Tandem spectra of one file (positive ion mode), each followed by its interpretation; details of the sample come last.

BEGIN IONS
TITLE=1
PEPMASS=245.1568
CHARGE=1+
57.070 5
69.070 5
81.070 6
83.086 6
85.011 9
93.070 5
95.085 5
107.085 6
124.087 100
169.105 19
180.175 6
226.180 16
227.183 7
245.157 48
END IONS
Low-mass fragments fit 95.085 C7H11+, 83.086 C6H11+, 81.070 C6H9+. RT 247 s.

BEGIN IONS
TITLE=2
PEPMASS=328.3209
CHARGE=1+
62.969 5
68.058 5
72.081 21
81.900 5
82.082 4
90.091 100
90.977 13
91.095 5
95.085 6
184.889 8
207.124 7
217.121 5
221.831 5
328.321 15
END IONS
Composition C20H42NO2+; not identified further. A better scan would help confirm this. RT 392 s.
Peak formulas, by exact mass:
  328.321 precursor
  95.085 C7H11+

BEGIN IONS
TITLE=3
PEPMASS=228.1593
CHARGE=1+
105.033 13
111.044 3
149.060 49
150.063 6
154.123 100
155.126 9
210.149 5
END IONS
Ion C12H22NO3+, likely [M+H]+ of C12H21NO3; structure open. RT 195 s.
Peak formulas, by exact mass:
  210.149 C12H20NO2+ (H2O lost)
  154.123 C9H16NO+ (C3H6O2 lost)
  105.033 C7H5O+
Chance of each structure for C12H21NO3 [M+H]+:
  2-[1-[(propanoylamino)methyl]cyclohexyl]acetic acid, CCC(=O)NCC1(CC(=O)O)CCCCC1: 41%
  none of these: 59%

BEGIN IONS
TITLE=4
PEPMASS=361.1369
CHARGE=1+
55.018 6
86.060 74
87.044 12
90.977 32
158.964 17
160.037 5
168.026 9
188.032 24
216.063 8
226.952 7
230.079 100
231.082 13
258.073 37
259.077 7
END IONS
Best ion formula, uncertain: C16H20F3N2O4+. RT 246 s.
Peak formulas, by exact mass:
  216.063 C10H9F3NO+
  188.032 C8H5F3NO+
  168.026 C8H4F2NO+
  160.037 C7H5F3N+
  87.044 C4H7O2+
  86.060 C4H8NO+
  55.018 C3H3O+
Chance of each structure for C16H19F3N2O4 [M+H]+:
  CC(=O)NCCON=C(CCCC(=O)O)c1ccc(C(F)(F)F)cc1: 38%
  none of these: 62%

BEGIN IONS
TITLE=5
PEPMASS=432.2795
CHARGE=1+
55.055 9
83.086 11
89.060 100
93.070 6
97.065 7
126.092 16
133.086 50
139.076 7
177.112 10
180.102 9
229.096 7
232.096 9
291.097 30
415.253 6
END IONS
Low-mass fragments fit 139.076 C8H11O2+, 133.086 C6H13O3+, 126.092 C7H12NO+, 97.065 C6H9O+, 93.070 C7H9+, 89.060 C4H9O2+, 83.086 C6H11+, 55.055 C4H7+. Commonly read as 133.086 (polyethylene glycol unit), 89.060 (polyethylene glycol unit), though other structures fit. RT 207 s.

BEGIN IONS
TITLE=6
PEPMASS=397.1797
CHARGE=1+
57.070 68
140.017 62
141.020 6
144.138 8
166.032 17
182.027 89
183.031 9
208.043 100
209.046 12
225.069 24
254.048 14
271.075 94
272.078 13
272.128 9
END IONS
Low-mass fragments fit 144.138 C8H18NO+, 57.070 C4H9+. RT 223 s.

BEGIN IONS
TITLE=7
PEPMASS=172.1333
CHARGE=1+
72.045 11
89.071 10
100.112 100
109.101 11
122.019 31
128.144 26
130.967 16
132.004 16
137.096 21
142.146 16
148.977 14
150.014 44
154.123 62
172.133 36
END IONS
Likely gabapentin, NCC1(CC(=O)O)CCCCC1 (C9H17NO2, [M+H]+). RT 258 s.
Peak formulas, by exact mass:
  172.133 precursor
  154.123 C9H16NO+ (H2O lost)
  137.096 C9H13O+ (H2O + NH3 lost)
  128.144 C8H18N+ (CO2 lost)
  109.101 C8H13+ (CH5NO2 lost)
  100.112 C6H14N+ (C3H4O2 lost)
  72.045 C3H6NO+
Chance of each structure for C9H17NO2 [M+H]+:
  gabapentin, NCC1(CC(=O)O)CCCCC1: 88%
  none of these: 12%

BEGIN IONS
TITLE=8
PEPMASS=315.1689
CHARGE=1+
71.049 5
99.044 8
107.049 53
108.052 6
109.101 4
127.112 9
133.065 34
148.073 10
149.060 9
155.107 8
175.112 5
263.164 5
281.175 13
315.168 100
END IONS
Best ion formula, uncertain: C16H24N2NaO3+. Another ion of the same compound would help confirm this. RT 214 s.
Peak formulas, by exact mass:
  315.168 precursor
  263.164 C16H23O3+ (HN2Na lost)
  175.112 C12H15O+
  155.107 C9H15O2+
  149.060 C9H9O2+
  148.073 C7H11NNaO+
  133.065 C9H9O+
  127.112 C8H15O+
  109.101 C8H13+
  107.049 C7H7O+
  99.044 C5H7O2+
  71.049 C4H7O+

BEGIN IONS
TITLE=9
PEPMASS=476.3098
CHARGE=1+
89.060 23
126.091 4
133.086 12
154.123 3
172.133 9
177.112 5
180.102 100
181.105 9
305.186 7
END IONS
Best ion formula, uncertain: C26H42N3O5+. RT 217 s.
Peak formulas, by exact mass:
  305.186 C17H25N2O3+
  180.102 C10H14NO2+
  172.133 C9H18NO2+

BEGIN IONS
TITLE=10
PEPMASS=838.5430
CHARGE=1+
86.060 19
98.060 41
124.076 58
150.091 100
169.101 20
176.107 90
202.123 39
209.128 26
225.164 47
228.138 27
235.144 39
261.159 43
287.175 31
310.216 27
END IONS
Low-mass fragments fit 169.101 C13H13+, 150.091 C9H12NO+, 124.076 C7H10NO+, 98.060 C5H8NO+, 86.060 C4H8NO+. RT 173 s.

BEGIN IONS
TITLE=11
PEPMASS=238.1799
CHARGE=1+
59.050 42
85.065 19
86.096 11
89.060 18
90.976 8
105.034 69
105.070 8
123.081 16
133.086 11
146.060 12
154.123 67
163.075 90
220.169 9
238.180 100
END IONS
Composition C14H24NO2+; not identified further. RT 249 s.
Peak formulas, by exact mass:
  238.180 precursor
  220.169 C14H22NO+ (H2O lost)
  154.123 C9H16NO+ (C5H8O lost)
  123.081 C8H11O+
  105.070 C8H9+
  105.034 C7H5O+
  86.096 C5H12N+
  85.065 C5H9O+
  59.050 C3H7O+

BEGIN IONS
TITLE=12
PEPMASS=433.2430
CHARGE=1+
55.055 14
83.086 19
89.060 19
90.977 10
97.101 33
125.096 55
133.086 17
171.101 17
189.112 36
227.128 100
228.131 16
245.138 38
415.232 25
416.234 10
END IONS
Probably not a sample metabolite as such: magnesium adduct ion, MgC18H39N3O5S+. RT 244 s.

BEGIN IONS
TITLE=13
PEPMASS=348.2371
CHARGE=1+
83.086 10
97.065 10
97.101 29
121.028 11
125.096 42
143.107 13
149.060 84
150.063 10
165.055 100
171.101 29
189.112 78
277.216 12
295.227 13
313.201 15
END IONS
Ion C17H34NO6+, likely [M+NH4]+ of C17H30O6; structure open. RT 265 s.
Peak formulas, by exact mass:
  313.201 C17H29O5+ (H2O + NH3 lost)
  189.112 C9H17O4+
  171.101 C9H15O3+
  165.055 C9H9O3+
  149.060 C9H9O2+
  143.107 C8H15O2+
  125.096 C8H13O+
  121.028 C7H5O2+
  97.101 C7H13+
  97.065 C6H9O+
  83.086 C6H11+

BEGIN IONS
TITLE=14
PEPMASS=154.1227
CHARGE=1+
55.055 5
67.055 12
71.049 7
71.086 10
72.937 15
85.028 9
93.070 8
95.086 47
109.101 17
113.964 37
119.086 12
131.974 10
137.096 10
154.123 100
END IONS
Best ion formula, uncertain: C9H16NO+. RT 220 s.
Peak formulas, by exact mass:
  154.123 precursor
  137.096 C9H13O+ (NH3 lost)
  119.086 C9H11+ (H2O + NH3 lost)
  109.101 C8H13+ (CH3NO lost)
  95.086 C7H11+ (C2H5NO lost)
  93.070 C7H9+ (C2H7NO lost)
  71.086 C5H11+ (C4H5NO lost)
  71.049 C4H7O+ (C5H9N lost)
  67.055 C5H7+ (C4H9NO lost)
  55.055 C4H7+ (C5H9NO lost)

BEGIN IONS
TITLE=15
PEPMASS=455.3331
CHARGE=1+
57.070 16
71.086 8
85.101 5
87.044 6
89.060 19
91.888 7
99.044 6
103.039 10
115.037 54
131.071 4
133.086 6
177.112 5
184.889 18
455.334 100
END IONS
Ion C24H48NaO6+, likely [M+Na]+ of C24H48O6; structure open. A better scan would help confirm this. RT 358 s.
Peak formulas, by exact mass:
  455.334 precursor
  131.071 C6H11O3+
  115.037 C3H8NaO3+
  103.039 C4H7O3+
  99.044 C5H7O2+
  87.044 C4H7O2+
  85.101 C6H13+
  71.086 C5H11+
  57.070 C4H9+

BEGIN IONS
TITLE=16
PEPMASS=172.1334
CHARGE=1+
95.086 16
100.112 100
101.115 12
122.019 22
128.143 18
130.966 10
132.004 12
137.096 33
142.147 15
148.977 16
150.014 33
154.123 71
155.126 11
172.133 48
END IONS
Likely gabapentin, NCC1(CC(=O)O)CCCCC1 (C9H17NO2, [M+H]+). RT 221 s.
Peak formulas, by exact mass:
  172.133 precursor
  154.123 C9H16NO+ (H2O lost)
  137.096 C9H13O+ (H2O + NH3 lost)
  128.143 C8H18N+ (CO2 lost)
  100.112 C6H14N+ (C3H4O2 lost)
  95.086 C7H11+ (C2H7NO2 lost)
Chance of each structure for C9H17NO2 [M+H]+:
  gabapentin, NCC1(CC(=O)O)CCCCC1: 89%
  none of these: 11%

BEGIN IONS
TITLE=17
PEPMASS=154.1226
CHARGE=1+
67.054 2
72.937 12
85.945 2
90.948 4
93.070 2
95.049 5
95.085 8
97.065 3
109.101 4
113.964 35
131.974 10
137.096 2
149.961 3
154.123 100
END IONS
Likely inorganic or metal-containing ion. RT 286 s.

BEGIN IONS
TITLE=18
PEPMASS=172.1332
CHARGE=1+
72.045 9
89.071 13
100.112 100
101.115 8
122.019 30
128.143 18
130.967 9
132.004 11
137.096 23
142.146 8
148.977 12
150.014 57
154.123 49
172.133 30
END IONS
Likely gabapentin, NCC1(CC(=O)O)CCCCC1 (C9H17NO2, [M+H]+). RT 278 s.
Peak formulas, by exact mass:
  172.133 precursor
  154.123 C9H16NO+ (H2O lost)
  137.096 C9H13O+ (H2O + NH3 lost)
  128.143 C8H18N+ (CO2 lost)
  100.112 C6H14N+ (C3H4O2 lost)
  72.045 C3H6NO+
Chance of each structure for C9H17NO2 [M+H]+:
  gabapentin, NCC1(CC(=O)O)CCCCC1: 86%
  none of these: 14%

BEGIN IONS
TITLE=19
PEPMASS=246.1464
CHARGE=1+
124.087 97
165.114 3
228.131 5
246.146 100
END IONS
Composition C13H21NNaO2+; not identified further. Another ion of the same compound would help confirm this. RT 213 s.

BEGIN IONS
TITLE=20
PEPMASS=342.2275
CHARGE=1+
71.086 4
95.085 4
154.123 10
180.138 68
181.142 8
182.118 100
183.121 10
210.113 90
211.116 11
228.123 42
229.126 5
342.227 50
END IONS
Ion C18H32NO5+, likely [M+H]+ of C18H31NO5; structure open. Likely class: Carboxylic acids and derivatives. RT 209 s.
Peak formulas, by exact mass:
  342.227 precursor
  228.123 C11H18NO4+
  210.113 C11H16NO3+
  182.118 C10H16NO2+
  180.138 C11H18NO+
  154.123 C9H16NO+

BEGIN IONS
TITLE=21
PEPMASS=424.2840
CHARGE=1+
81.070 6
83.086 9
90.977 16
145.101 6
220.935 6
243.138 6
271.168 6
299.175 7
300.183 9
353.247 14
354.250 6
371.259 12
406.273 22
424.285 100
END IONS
Best ion formula, uncertain: C27H38NO3+. RT 218 s.

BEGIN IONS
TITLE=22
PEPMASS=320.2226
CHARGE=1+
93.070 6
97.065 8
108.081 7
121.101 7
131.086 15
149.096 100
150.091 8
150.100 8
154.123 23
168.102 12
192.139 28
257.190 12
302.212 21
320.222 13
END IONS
Best ion formula, uncertain: C19H30NO3+. A better scan would help confirm this. RT 216 s.
Peak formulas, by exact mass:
  320.222 precursor
  302.212 C19H28NO2+ (H2O lost)
  257.190 C18H25O+ (CH5NO2 lost)
  192.139 C12H18NO+
  168.102 C9H14NO2+
  154.123 C9H16NO+
  150.091 C9H12NO+
  149.096 C10H13O+
  131.086 C10H11+
  121.101 C9H13+
  108.081 C7H10N+
  97.065 C6H9O+
  93.070 C7H9+

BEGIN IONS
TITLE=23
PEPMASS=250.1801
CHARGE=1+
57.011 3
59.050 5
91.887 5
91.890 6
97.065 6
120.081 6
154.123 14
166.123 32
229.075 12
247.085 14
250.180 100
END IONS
Best ion formula, uncertain: C15H24NO2+. RT 217 s.
Peak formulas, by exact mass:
  250.180 precursor
  166.123 C10H16NO+ (C5H8O lost)
  154.123 C9H16NO+ (C6H8O lost)
  120.081 C8H10N+
  97.065 C6H9O+
  59.050 C3H7O+

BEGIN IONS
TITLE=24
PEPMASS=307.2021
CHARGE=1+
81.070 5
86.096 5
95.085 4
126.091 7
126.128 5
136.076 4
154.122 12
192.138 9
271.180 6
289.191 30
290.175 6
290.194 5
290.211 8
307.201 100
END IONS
Best ion formula, uncertain: C17H27N2O3+. RT 238 s.
Peak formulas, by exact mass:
  307.201 precursor
  290.175 C17H24NO3+ (NH3 lost)
  289.191 C17H25N2O2+ (H2O lost)
  271.180 C17H23N2O+ (2 H2O lost)
  192.138 C12H18NO+
  154.122 C9H16NO+
  136.076 C8H10NO+
  126.128 C8H16N+
  126.091 C7H12NO+
  95.085 C7H11+
  86.096 C5H12N+
  81.070 C6H9+

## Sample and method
Organism: Homo sapiens
Instrument: Q Exactive
Sample: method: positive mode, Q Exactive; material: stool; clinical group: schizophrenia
Dataset: Schizophrenia and aging study
Accession: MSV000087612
